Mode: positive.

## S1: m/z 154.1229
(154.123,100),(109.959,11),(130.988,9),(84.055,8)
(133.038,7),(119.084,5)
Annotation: Best ion formula, uncertain: C9H16NO+. Retention time: 0.6 min.

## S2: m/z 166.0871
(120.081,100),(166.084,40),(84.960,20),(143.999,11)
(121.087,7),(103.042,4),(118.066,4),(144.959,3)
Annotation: [M+H]+ of C9H11NO2, probably Phenylalanine, NC(Cc1ccccc1)C(=O)O. A better scan would help confirm this. Retention time: 0.6 min.
Fragment ions: 120.081 C8H10N+ phenylalanine immonium; 166.084 C9H12NO2+ precursor
Chance of each structure for C9H11NO2 [M+H]+: Phenylalanine, NC(Cc1ccccc1)C(=O)O 77%; not listed 23%

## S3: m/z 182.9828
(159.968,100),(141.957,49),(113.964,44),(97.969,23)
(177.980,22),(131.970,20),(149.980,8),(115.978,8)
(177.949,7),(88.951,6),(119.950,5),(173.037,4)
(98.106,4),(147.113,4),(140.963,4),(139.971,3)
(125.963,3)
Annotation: Likely inorganic or metal-containing ion. Retention time: 1.2 min.

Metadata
Organism or sample type: Homo sapiens
Instrument: maXis
Study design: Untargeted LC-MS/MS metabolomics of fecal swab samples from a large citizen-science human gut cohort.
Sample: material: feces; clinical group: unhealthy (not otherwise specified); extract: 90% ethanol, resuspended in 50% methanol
Project: AmericanGut3K dataset
Accession: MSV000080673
